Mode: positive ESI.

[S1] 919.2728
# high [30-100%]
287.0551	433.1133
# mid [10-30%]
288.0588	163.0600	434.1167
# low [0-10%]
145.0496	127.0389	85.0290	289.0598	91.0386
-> Ion C39H51O25+, likely [M+H]+ of C39H50O25; structure open. Likely class: Flavonoids. RT 197 s.
Candidates for C39H50O25 [M+H]+, with the chance of each: CC1OC(Oc2cc(O)c3c(=O)c(OC4OC(CO)C(O)C(O)C4OC4OC(CO)C(O)C(O)C4OC4OC(CO)C(O)C(O)C4O)c(-c4ccc(O)cc4)oc3c2)C(O)C(O)C1O, p=8%; CC1OC(OCC2OC(Oc3c(-c4ccc(O)cc4)oc4cc(OC5OC(CO)C(O)C(O)C5O)cc(O)c4c3=O)C(O)C(OC3OC(CO)C(O)C(O)C3O)C2O)C(O)C(O)C1O, p=4%; none of these, p=88%
Peaks: m/z 145.0496 C6H9O4+; m/z 163.0600 C6H11O5+; m/z 287.0551 C15H11O6+; m/z 433.1133 C21H21O10+

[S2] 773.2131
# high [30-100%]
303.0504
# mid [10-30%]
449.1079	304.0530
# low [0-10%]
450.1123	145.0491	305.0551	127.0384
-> Tentatively Peruvianoside III, CC1OC(OCC2OC(Oc3c(-c4ccc(O)c(O)c4)oc4cc(O)cc(O)c4c3=O)C(OC3OC(CO)C(O)C(O)C3O)C(O)C2O)C(O)C(O)C1O or a related isomer (C33H40O21, [M+H]+). Likely class: Flavonoids. RT 198 s.
Peaks: m/z 303.0504 C15H11O7+; m/z 449.1079 C21H21O11+

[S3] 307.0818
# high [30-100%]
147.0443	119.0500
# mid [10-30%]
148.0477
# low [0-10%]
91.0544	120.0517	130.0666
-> Best ion formula, uncertain: C15H15O7+. Likely class: Cinnamic acids and derivatives. RT 199 s.
Peaks: m/z 119.0500 C8H7O+; m/z 147.0443 C9H7O2+

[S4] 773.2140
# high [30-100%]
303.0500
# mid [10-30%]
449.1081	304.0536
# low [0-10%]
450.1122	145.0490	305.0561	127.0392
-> Tentatively Peruvianoside III, CC1OC(OCC2OC(Oc3c(-c4ccc(O)c(O)c4)oc4cc(O)cc(O)c4c3=O)C(OC3OC(CO)C(O)C(O)C3O)C(O)C2O)C(O)C(O)C1O or a related isomer (C33H40O21, [M+H]+). Likely class: Flavonoids. RT 207 s.
Peaks: m/z 303.0500 C15H11O7+; m/z 449.1081 C21H21O11+

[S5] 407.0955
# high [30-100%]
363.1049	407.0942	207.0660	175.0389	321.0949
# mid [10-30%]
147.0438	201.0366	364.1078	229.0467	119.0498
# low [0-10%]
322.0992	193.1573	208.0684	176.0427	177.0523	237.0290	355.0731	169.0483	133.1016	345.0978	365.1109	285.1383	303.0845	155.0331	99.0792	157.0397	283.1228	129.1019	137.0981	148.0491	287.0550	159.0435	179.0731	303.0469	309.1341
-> Best ion formula, uncertain: C17H20NaO10+. RT 213 s.
Peaks: m/z 119.0498 C8H7O+; m/z 147.0438 C9H7O2+; m/z 169.0483 C6H10NaO4+; m/z 175.0389 C10H7O3+; m/z 177.0523 C8H10NaO3+; m/z 201.0366 C6H10NaO6+; m/z 207.0660 C11H11O4+; m/z 229.0467 C11H10NaO4+; m/z 321.0949 C14H18NaO7+ (C3H2O3 lost); m/z 363.1049 C16H20NaO8+ (CO2 lost); m/z 407.0942 C17H20NaO10+ (precursor)

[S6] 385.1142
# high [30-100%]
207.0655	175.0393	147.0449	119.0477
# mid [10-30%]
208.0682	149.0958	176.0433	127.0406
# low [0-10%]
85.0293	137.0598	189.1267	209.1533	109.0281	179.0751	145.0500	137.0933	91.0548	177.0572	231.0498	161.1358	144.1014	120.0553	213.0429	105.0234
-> Ion C17H21O10+, likely [M+H]+ of C17H20O10; structure open. Likely class: Cinnamic acids and derivatives. RT 214 s.
Candidates for C17H20O10 [M+H]+, with the chance of each: 6-O-sinapoyl-glucono-1,5-lactone, COc1cc(C=CC(=O)OCC2OC(=O)C(O)C(O)C2O)cc(OC)c1O, p=15%; none of these, p=85%
Peaks: m/z 85.0293 C4H5O2+; m/z 91.0548 C7H7+; m/z 109.0281 C6H5O2+; m/z 137.0598 C8H9O2+; m/z 145.0500 C6H9O4+; m/z 147.0449 C9H7O2+; m/z 149.0958 C10H13O+; m/z 175.0393 C10H7O3+; m/z 189.1267 C13H17O+; m/z 207.0655 C11H11O4+; m/z 231.0498 C9H11O7+

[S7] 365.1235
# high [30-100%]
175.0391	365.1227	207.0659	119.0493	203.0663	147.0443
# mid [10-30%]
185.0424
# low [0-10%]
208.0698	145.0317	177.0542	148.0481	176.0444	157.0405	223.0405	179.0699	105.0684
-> Best ion formula, uncertain: C18H21O8+. RT 215 s.
Peaks: m/z 119.0493 C8H7O+; m/z 147.0443 C9H7O2+; m/z 175.0391 C10H7O3+; m/z 177.0542 C10H9O3+; m/z 179.0699 C10H11O3+; m/z 207.0659 C11H11O4+; m/z 365.1227 C18H21O8+ (precursor)

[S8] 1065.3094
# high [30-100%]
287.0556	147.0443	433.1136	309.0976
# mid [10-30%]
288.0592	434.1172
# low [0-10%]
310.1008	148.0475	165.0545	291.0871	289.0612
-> Tentatively CC1OC(Oc2cc(O)c3c(=O)c(OC4OC(CO)C(O)C(O)C4OC4OC(COC(=O)C=Cc5ccc(O)cc5)C(O)C(O)C4OC4OC(CO)C(O)C(O)C4O)c(-c4ccc(O)cc4)oc3c2)C(O)C(O)C1O or a related isomer (C48H56O27, [M+H]+). Likely class: Flavonoids. RT 226 s.
Peaks: m/z 147.0443 C9H7O2+; m/z 287.0556 C15H11O6+; m/z 309.0976 C15H17O7+; m/z 433.1136 C21H21O10+

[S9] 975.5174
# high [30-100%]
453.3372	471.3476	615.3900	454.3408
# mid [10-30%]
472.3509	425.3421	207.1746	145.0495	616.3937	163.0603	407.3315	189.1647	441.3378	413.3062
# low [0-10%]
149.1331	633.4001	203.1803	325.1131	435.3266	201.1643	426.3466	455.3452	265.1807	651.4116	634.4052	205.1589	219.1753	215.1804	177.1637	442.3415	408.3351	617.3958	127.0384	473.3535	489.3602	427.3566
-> Tentatively CC1(C)CCC2(C(=O)OC3OC(CO)C(O)C(O)C3OC3OC(CO)C(O)C(O)C3O)CCC3(C)C(=CCC4C5(C)CC(O)C(OC6OC(CO)C(O)C(O)C6O)C(C)(CO)C5CCC43C)C2C1 or a related isomer (C48H78O20, [M+H]+). Likely class: Prenol lipids. RT 262 s.
Peaks: m/z 145.0495 C6H9O4+; m/z 149.1331 C11H17+; m/z 163.0603 C6H11O5+; m/z 189.1647 C14H21+; m/z 201.1643 C15H21+; m/z 203.1803 C15H23+; m/z 205.1589 C14H21O+; m/z 207.1746 C14H23O+; m/z 215.1804 C16H23+; m/z 219.1753 C15H23O+; m/z 265.1807 C16H25O3+; m/z 325.1131 C12H21O10+; m/z 407.3315 C29H43O+; m/z 413.3062 C27H41O3+; m/z 425.3421 C29H45O2+; m/z 435.3266 C30H43O2+; m/z 441.3378 C29H45O3+; m/z 453.3372 C30H45O3+; m/z 471.3476 C30H47O4+; m/z 615.3900 C36H55O8+; m/z 633.4001 C36H57O9+; m/z 651.4116 C36H59O10+

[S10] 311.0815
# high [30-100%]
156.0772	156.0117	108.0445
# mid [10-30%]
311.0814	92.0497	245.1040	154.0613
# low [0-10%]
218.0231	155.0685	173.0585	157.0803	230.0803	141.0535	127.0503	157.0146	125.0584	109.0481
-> Likely Sulfadimethoxine, COc1cc(NS(=O)(=O)c2ccc(N)cc2)nc(OC)n1 (C12H14N4O4S, [M+H]+). Likely class: Benzene and substituted derivatives. RT 263 s.
Candidates for C12H14N4O4S [M+H]+, with the chance of each: Sulfadimethoxine, COc1cc(NS(=O)(=O)c2ccc(N)cc2)nc(OC)n1, p=79%; sulphamoprine, COc1cc(OC)nc(NS(=O)(=O)c2ccc(N)cc2)n1, p=9%; Sulfadoxine, COc1ncnc(NS(=O)(=O)c2ccc(N)cc2)c1OC, p=5%; none of these, p=7%
Peaks: m/z 92.0497 C6H6N+; m/z 108.0445 C6H6NO+; m/z 154.0613 C6H8N3O2+; m/z 156.0117 C6H6NO2S+; m/z 156.0772 C6H10N3O2+; m/z 218.0231 C6H8N3O4S+ (C6H7N lost); m/z 245.1040 C12H13N4O2+ (H2O2S lost); m/z 311.0814 C12H15N4O4S+ (precursor)

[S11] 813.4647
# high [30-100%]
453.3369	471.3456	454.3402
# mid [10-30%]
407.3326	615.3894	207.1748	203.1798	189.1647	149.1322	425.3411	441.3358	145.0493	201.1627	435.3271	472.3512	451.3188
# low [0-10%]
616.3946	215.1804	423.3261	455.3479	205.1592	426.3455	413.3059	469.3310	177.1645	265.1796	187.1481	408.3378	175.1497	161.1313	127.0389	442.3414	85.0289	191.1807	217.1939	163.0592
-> [M+H]+ of C42H68O15; probably 3-Glu-28-Glu-Bayogenin (NMR), CC1(C)CCC2(C(=O)OC3OC(CO)C(O)C(O)C3O)CCC3(C)C(=CCC4C5(C)CC(O)C(OC6OC(CO)C(O)C(O)C6O)C(C)(CO)C5CCC43C)C2C1 or a near isomer. Likely class: Prenol lipids. RT 266 s.
Peaks: m/z 85.0289 C4H5O2+; m/z 127.0389 C6H7O3+; m/z 145.0493 C6H9O4+; m/z 149.1322 C11H17+; m/z 177.1645 C13H21+; m/z 187.1481 C14H19+; m/z 189.1647 C14H21+; m/z 203.1798 C15H23+; m/z 205.1592 C14H21O+; m/z 207.1748 C14H23O+; m/z 215.1804 C16H23+; m/z 265.1796 C16H25O3+; m/z 407.3326 C29H43O+; m/z 413.3059 C27H41O3+; m/z 423.3261 C29H43O2+; m/z 425.3411 C29H45O2+; m/z 435.3271 C30H43O2+; m/z 441.3358 C29H45O3+; m/z 453.3369 C30H45O3+; m/z 469.3310 C30H45O4+; m/z 615.3894 C36H55O8+

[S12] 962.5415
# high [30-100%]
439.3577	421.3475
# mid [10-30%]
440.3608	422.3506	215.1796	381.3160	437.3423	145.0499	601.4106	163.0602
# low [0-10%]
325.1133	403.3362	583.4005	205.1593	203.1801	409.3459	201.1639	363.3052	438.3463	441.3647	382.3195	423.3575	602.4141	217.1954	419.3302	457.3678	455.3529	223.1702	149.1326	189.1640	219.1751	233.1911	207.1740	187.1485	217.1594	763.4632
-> Fragments with one fitting formula: 163.0602 C6H11O5+, 145.0499 C6H9O4+. Formula: undetermined. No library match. RT 274 s.

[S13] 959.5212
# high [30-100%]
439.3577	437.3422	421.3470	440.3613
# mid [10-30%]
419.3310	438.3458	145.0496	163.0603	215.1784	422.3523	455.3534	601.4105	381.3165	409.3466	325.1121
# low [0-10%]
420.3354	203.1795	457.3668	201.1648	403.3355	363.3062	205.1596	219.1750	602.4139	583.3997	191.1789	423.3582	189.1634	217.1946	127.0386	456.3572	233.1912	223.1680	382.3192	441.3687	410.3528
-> Tentatively CC1OC(OC2C(OC3C(OC4CCC5(C)C(CCC6(C)C5CC=C5C7CC(C)(CO)CC(O)C7(C)CCC56C)C4(C)CO)OC(C(=O)O)C(O)C3O)OC(CO)C(O)C2O)C(O)C(O)C1O or a related isomer (C48H78O19, [M+H]+). RT 276 s.
Candidates for C48H78O19 [M+H]+, with the chance of each: CC1OC(OC2C(OC3C(OC4CCC5(C)C(CCC6(C)C5CC=C5C7CC(C)(CO)CC(O)C7(C)CCC56C)C4(C)CO)OC(C(=O)O)C(O)C3O)OC(CO)C(O)C2O)C(O)C(O)C1O, p=14%; soyasaponin A3, CC1OC(OC2C(OC3C(OC4CCC5(C)C(CCC6(C)C5CC=C5C7CC(C)(C)C(O)C(O)C7(C)CCC56C)C4(C)CO)OC(C(=O)O)C(O)C3O)OC(CO)C(O)C2O)C(O)C(O)C1O, p=12%; none of these, p=74%
Peaks: m/z 127.0386 C6H7O3+; m/z 145.0496 C6H9O4+; m/z 163.0603 C6H11O5+; m/z 189.1634 C14H21+; m/z 191.1789 C14H23+; m/z 201.1648 C15H21+; m/z 203.1795 C15H23+; m/z 205.1596 C14H21O+; m/z 217.1946 C16H25+; m/z 219.1750 C15H23O+; m/z 233.1912 C16H25O+; m/z 325.1121 C12H21O10+; m/z 363.3062 C27H39+; m/z 381.3165 C27H41O+; m/z 403.3355 C30H43+; m/z 409.3466 C29H45O+; m/z 419.3310 C30H43O+; m/z 421.3470 C30H45O+; m/z 437.3422 C30H45O2+; m/z 439.3577 C30H47O2+; m/z 455.3534 C30H47O3+; m/z 457.3668 C30H49O3+; m/z 583.3997 C36H55O6+; m/z 601.4105 C36H57O7+

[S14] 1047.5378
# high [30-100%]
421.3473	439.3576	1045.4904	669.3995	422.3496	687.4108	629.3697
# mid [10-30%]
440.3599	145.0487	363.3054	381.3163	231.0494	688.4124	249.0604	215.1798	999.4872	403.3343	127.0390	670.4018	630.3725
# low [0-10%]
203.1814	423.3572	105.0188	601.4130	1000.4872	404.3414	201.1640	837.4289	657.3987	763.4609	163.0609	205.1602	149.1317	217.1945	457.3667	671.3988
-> Ion C51H83O22+, likely [M+H]+ of C51H82O22; structure open. RT 279 s.
Peaks: m/z 105.0188 C3H5O4+; m/z 127.0390 C6H7O3+; m/z 149.1317 C11H17+; m/z 163.0609 C6H11O5+; m/z 201.1640 C15H21+; m/z 215.1798 C16H23+; m/z 217.1945 C16H25+; m/z 231.0494 C9H11O7+; m/z 249.0604 C9H13O8+; m/z 363.3054 C27H39+; m/z 381.3163 C27H41O+; m/z 421.3473 C30H45O+; m/z 439.3576 C30H47O2+; m/z 457.3667 C30H49O3+; m/z 629.3697 C36H53O9+; m/z 657.3987 C38H57O9+; m/z 669.3995 C39H57O9+; m/z 671.3988 C35H59O12+; m/z 687.4108 C39H59O10+; m/z 763.4609 C42H67O12+; m/z 837.4289 C43H65O16+

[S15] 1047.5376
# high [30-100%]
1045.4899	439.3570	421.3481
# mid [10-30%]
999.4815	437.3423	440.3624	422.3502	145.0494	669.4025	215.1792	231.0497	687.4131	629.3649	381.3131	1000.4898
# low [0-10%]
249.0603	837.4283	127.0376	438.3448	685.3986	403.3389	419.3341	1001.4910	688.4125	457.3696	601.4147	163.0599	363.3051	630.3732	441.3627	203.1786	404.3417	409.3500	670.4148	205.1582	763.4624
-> Ion C51H83O22+, likely [M+H]+ of C51H82O22; structure open. RT 281 s.
Peaks: m/z 145.0494 C6H9O4+; m/z 163.0599 C6H11O5+; m/z 205.1582 C14H21O+; m/z 215.1792 C16H23+; m/z 231.0497 C9H11O7+; m/z 249.0603 C9H13O8+; m/z 363.3051 C27H39+; m/z 421.3481 C30H45O+; m/z 437.3423 C30H45O2+; m/z 439.3570 C30H47O2+; m/z 457.3696 C30H49O3+; m/z 601.4147 C29H61O12+; m/z 669.4025 C39H57O9+; m/z 687.4131 C39H59O10+; m/z 837.4283 C43H65O16+; m/z 999.4815 C49H75O21+ (C2H8O lost); m/z 1000.4898 C49H76O21+•

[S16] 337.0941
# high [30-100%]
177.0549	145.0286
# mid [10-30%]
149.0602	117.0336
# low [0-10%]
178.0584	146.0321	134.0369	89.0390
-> Ranked ion formulas (unconfirmed): C17H13N4O4+ (score 0.26, explains 90%). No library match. RT 282 s.

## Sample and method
Source given for the study: food metagenome
MS platform: maXis
Material: Watercress_raw
Method: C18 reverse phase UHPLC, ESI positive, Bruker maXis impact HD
Extract: ethanol-water (19:1)
Food category: food_source_plant
Setting: solid material, frozen
Data set: GFOP - Food - Beverage - Data set 1
Tags: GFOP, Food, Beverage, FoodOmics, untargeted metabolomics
